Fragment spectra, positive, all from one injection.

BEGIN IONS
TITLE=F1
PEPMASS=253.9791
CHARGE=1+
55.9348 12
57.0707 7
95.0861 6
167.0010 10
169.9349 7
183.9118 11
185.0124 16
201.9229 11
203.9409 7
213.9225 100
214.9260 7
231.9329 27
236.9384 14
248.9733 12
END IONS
Reads as iron adduct ion (FeC10H11O2Cl+). (p = 0.71). Eluted at 0.9 min.

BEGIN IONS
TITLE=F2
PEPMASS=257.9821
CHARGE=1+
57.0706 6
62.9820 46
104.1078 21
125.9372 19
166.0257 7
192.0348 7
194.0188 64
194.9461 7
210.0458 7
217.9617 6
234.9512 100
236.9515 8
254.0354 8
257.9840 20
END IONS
Reads as inorganic or metal-containing ion. (p = 0.80). Eluted at 1.3 min.

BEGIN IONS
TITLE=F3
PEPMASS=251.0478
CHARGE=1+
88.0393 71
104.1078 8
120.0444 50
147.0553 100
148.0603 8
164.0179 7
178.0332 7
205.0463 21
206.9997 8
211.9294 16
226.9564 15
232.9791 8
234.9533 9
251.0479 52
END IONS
Ion formula probably C11H11N2O3S+. (p = 0.65). Eluted at 1.3 min.
Assigned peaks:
- 88.0393 C3H6NO2+
- 120.0444 C7H6NO+
- 147.0553 C8H7N2O+
- 178.0332 C9H8NOS+
- 251.0479 C11H11N2O3S+ precursor
Chance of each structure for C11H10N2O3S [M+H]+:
- O=C(O)C1CSC(c2nc3ccccc3o2)N1 (in silico), p=9%
- O=C(O)C1CSC2Nc3ccccc3C(=O)N21 (in silico), p=5%
- something else, p=86%

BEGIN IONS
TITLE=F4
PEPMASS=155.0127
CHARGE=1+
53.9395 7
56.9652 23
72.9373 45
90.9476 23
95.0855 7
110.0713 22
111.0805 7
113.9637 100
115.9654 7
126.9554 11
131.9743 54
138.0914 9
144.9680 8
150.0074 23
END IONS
Reads as inorganic or metal-containing ion. (p = 0.80). Eluted at 1.3 min.

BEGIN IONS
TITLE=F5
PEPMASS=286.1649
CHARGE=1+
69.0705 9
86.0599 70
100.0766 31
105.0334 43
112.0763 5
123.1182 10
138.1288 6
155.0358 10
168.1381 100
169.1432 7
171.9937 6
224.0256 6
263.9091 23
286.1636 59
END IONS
Formula candidates: C14H24NO5+ (58% of fragment height). Assuming C14H24NO5+: main product ions: 168.1381 C10H18NO+, 112.0763 C6H10NO+, 105.0334 C7H5O+, 100.0766 C5H10NO+, 86.0599 C4H8NO+, 69.0705 C5H9+. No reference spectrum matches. Eluted at 1.4 min.

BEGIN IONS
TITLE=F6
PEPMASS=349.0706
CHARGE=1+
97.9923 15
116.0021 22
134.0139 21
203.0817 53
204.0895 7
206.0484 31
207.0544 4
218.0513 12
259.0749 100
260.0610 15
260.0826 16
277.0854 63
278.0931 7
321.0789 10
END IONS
No formula scored well. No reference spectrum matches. Eluted at 1.5 min.

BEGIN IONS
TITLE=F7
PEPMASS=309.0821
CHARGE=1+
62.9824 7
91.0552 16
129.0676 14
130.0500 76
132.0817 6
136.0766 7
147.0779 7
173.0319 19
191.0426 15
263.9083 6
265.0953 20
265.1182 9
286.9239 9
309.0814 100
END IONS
Low-mass fragments fit 130.0500 C5H8NO3+, 91.0552 C7H7+. No formula scored well. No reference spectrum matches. Eluted at 1.5 min.

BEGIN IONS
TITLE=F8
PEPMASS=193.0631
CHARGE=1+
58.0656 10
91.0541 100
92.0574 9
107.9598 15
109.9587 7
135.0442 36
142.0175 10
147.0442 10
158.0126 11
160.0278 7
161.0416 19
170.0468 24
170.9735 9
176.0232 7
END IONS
Low-mass fragments fit 91.0541 C7H7+, 58.0656 C3H8N+. No formula scored well. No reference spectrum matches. Eluted at 1.5 min.

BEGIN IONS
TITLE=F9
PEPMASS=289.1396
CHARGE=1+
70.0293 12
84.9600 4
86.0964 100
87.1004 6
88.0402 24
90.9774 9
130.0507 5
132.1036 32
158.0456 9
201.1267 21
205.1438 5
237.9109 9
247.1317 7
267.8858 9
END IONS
Low-mass fragments fit 130.0507 C5H8NO3+, 88.0402 C3H6NO2+, 86.0964 C5H12N+, 70.0293 C3H4NO+. No formula scored well. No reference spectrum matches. Eluted at 1.7 min.

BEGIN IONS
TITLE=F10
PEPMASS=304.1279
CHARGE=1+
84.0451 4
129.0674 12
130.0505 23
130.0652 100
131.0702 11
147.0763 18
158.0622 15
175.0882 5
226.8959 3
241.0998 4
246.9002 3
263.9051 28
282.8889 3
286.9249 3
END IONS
[M+H]+ of C15H17N3O4; best candidate, uncertain: indol-3-ylacetylglutamine, NC(=O)CCC(NC(=O)Cc1c[nH]c2ccccc12)C(=O)O. This scan alone may not settle the call. (p = 0.52). Eluted at 1.8 min.
Assigned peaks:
- 84.0451 C4H6NO+
- 130.0505 C5H8NO3+
- 130.0652 C9H8N+
- 147.0763 C5H11N2O3+
Chance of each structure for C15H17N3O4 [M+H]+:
- indol-3-ylacetylglutamine, NC(=O)CCC(NC(=O)Cc1c[nH]c2ccccc12)C(=O)O, p=52%
- something else, p=48%

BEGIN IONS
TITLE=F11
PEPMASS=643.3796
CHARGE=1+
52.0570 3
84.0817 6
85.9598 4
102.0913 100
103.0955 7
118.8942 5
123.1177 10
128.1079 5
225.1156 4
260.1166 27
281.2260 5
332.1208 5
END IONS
Low-mass fragments fit 128.1079 C7H14NO+, 123.1177 C9H15+, 84.0817 C5H10N+. No formula scored well. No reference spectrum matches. Eluted at 1.9 min.

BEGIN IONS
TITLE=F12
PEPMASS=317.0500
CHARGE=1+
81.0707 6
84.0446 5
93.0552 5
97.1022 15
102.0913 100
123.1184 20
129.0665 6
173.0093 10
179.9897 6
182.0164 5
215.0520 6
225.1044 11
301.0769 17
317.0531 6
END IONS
Low-mass fragments fit 97.1022 C7H13+, 81.0707 C6H9+. No formula scored well. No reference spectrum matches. Eluted at 1.9 min.

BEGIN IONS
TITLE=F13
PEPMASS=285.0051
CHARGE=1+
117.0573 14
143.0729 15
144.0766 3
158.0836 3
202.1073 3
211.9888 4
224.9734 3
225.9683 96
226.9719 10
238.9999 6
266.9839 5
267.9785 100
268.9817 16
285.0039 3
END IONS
Ion formula probably C11H12BrN2O2+. The selected precursor is its M+2 isotope peak. Eluted at 2.1 min.

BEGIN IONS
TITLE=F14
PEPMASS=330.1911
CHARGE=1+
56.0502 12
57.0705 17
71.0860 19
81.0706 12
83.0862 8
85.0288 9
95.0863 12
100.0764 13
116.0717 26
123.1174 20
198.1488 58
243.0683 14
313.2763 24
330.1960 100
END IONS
Precursor loses C5H8O4 to 198.1488. Low-mass fragments fit 123.1174 C9H15+, 100.0764 C5H10NO+, 95.0863 C7H11+, 85.0288 C4H5O2+, 83.0862 C6H11+, 81.0706 C6H9+, 71.0860 C5H11+, 57.0705 C4H9+, 56.0502 C3H6N+. No formula scored well. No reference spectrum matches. Eluted at 2.2 min.

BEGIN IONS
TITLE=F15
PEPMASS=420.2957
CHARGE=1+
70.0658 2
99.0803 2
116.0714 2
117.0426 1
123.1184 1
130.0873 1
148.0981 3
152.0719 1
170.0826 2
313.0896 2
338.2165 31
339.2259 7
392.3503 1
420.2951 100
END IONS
Formula candidates: C21H42NO7+ (62% of fragment height). Assuming C21H42NO7+: main product ions: 338.2165 C15H32NO7+, 99.0803 C6H11O+. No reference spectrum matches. Eluted at 2.2 min.

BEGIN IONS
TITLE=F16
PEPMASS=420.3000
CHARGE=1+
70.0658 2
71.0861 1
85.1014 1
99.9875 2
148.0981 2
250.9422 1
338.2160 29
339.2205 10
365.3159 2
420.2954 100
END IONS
Low-mass fragments fit 71.0861 C5H11+, 70.0658 C4H8N+. No formula scored well. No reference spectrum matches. Eluted at 2.5 min.

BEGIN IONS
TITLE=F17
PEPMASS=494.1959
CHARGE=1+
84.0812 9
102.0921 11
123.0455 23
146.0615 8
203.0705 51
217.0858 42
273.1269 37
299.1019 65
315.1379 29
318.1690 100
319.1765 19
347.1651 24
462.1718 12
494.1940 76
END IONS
Precursor loses CH4O to 462.1718. Low-mass fragments fit 102.0921 C5H12NO+, 84.0812 C5H10N+. No formula scored well. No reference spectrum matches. Eluted at 2.6 min.

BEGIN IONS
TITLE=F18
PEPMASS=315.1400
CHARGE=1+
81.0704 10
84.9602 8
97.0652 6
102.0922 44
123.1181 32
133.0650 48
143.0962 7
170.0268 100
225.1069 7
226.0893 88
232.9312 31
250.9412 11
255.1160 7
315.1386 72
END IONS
Low-mass fragments fit 102.0922 C5H12NO+, 97.0652 C6H9O+, 81.0704 C6H9+. No formula scored well. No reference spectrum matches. Eluted at 2.6 min.

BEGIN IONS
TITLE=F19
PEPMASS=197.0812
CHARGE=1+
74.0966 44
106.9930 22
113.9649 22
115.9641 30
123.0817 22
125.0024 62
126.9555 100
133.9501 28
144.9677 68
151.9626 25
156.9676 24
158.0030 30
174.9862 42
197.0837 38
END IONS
Reads as calcium adduct ion (CaC5H16N3ONa+). (p = 0.65). Eluted at 2.7 min.

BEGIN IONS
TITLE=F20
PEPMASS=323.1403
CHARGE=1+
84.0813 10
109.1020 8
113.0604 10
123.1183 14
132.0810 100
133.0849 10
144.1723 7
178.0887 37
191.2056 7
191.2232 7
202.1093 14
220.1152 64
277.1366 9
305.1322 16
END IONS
Low-mass fragments fit 132.0810 C9H10N+, 113.0604 C6H9O2+, 109.1020 C8H13+, 84.0813 C5H10N+. Formula candidates: C16H23N2O3S+ (73% of fragment height). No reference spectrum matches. Eluted at 2.7 min.

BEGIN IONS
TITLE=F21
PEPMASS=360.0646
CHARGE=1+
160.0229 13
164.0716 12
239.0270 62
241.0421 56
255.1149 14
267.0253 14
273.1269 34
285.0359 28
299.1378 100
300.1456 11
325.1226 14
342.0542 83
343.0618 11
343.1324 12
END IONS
Ion formula probably C16H14N3O5S+. (p = 0.80). Eluted at 2.8 min.
Assigned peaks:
- 160.0229 C5H6NO5+
- 239.0270 C13H7N2OS+
- 241.0421 C13H9N2OS+
- 285.0359 C13H7N3O5+•
- 342.0542 C16H12N3O4S+
- 343.0618 C16H13N3O4S+•

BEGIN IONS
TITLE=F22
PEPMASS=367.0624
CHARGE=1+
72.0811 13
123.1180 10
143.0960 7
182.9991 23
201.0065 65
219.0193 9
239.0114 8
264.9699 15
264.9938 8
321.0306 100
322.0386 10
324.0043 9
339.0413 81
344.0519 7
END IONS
Low-mass fragments fit 72.0811 C4H10N+. No formula scored well. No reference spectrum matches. Eluted at 2.8 min.

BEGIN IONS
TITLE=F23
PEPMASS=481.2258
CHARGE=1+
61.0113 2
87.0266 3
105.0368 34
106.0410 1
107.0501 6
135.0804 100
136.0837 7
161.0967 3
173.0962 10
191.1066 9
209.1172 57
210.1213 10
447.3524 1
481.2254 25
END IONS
Ion formula probably C25H37O7S+. (p = 0.57). Eluted at 2.8 min.
Assigned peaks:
- 105.0368 C4H9OS+
- 107.0501 C7H7O+
- 135.0804 C9H11O+
- 173.0962 C12H13O+
- 191.1066 C12H15O2+
- 209.1172 C12H17O3+
- 481.2254 C25H37O7S+ precursor
Chance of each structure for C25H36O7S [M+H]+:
- CSCC(O)COCC(O)COc1ccc(C(C)(C)c2ccc(OCC(O)CO)cc2)cc1 (in silico), p=14%
- something else, p=86%

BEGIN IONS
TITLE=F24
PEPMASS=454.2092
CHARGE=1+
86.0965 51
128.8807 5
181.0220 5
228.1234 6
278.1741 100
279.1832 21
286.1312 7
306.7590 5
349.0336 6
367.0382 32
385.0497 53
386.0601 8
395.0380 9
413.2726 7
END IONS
Likely formula C22H31NO9 ([M+H]+, ion C22H32NO9+). This scan alone may not settle the call. (p = 0.82). Eluted at 3.0 min.
Assigned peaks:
- 86.0965 C5H12N+
- 228.1234 C11H18NO4+
- 278.1741 C16H24NO3+
- 279.1832 C16H25NO3+•
Chance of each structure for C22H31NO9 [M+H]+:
- O=C(O)C1OC(Oc2cc(CCCCC(=O)N3CCCCC3)ccc2O)C(O)C(O)C1O (in silico), p=10%
- O=C(O)C1OC(Oc2ccc(CCCCC(=O)N3CCCCC3)cc2O)C(O)C(O)C1O (in silico), p=8%
- something else, p=82%

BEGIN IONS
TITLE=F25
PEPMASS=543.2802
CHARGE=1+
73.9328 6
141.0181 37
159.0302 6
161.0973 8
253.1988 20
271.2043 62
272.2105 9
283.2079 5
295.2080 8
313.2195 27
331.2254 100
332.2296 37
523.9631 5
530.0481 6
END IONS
Tentatively Cortolone-3-glucuronide, CC12CC(OC3OC(C(=O)O)C(O)C(O)C3O)CCC1CCC1C2C(=O)CC2(C)C1CCC2(O)C(O)CO or a related isomer (C27H42O11, [M+H]+). Likely class: Steroids and steroid derivatives. This scan alone may not settle the call. (p = 0.50). Eluted at 3.1 min.
Assigned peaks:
- 141.0181 C6H5O4+
- 271.2043 C19H27O+
- 331.2254 C21H31O3+
Chance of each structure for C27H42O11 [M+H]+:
- CC12CCC(OC3OC(C(=O)O)C(O)C(O)C3O)CC1CCC1C2C(=O)CC2(C)C1CCC2(O)C(O)CO, p=18%
- Cortolone-3-glucuronide, CC12CC(OC3OC(C(=O)O)C(O)C(O)C3O)CCC1CCC1C2C(=O)CC2(C)C1CCC2(O)C(O)CO, p=10%
- CC12CCC(O)CC1CCC1C2C(O)CC2(C)C1CCC2(O)C(=O)COC1OC(C(=O)O)C(O)C(O)C1O, p=4%
- something else, p=68%

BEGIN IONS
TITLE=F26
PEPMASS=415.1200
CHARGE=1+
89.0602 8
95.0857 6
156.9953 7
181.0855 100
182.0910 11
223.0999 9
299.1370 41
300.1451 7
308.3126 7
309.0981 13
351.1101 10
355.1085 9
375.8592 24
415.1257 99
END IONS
Low-mass fragments fit 95.0857 C7H11+, 89.0602 C4H9O2+. No formula scored well. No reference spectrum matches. Eluted at 3.1 min.

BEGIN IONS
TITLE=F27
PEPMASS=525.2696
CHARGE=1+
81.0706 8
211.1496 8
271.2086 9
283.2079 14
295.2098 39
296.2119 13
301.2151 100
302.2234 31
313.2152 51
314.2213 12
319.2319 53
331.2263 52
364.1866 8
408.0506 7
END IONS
Ion formula probably C27H41O10+. (p = 0.65). Eluted at 3.2 min.
Assigned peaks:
- 81.0706 C6H9+
- 295.2098 C14H31O6+
- 301.2151 C20H29O2+
- 302.2234 C20H30O2+•
- 313.2152 C21H29O2+
- 331.2263 C21H31O3+
Chance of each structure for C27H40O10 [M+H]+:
- CC12CCC(=O)CC1CCC1C2CCC2(C)C1CCC2(O)C(=O)COC1OC(C(=O)O)C(O)C(O)C1O (in silico), p=13%
- something else, p=87%

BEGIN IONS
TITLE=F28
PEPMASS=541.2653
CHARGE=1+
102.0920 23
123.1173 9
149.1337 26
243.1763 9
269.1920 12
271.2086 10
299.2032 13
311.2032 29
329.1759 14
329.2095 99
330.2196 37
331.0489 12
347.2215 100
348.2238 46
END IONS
Ion formula probably C27H41O11+. This ion alone may not settle the call. (p = 0.58). Eluted at 3.2 min.
Assigned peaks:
- 123.1173 C9H15+
- 329.1759 C20H25O4+
- 329.2095 C21H29O3+
- 330.2196 C21H30O3+•
- 347.2215 C21H31O4+

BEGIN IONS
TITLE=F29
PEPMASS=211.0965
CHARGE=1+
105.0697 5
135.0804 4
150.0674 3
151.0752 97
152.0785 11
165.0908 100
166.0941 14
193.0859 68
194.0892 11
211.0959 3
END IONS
Tentatively 3-(3,5-dimethoxyphenyl)propanoic acid, COc1cc(CCC(=O)O)cc(OC)c1 or a related isomer (C11H14O4, [M+H]+). Likely class: Phenylpropanoic acids. (p = 0.51). Eluted at 3.2 min.
Assigned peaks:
- 105.0697 C8H9+
- 151.0752 C9H11O2+
- 165.0908 C10H13O2+
- 193.0859 C11H13O3+
- 211.0959 C11H15O4+ precursor
Chance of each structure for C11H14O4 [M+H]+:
- 3-(3,5-dimethoxyphenyl)propanoic acid, COc1cc(CCC(=O)O)cc(OC)c1, p=38%
- something else, p=62%

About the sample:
Source: Homo sapiens
Mass spectrometer: Q Exactive
Preparation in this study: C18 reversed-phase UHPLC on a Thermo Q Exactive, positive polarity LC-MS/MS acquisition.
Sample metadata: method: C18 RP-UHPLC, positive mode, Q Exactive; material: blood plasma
Title: ONR HumanStudy
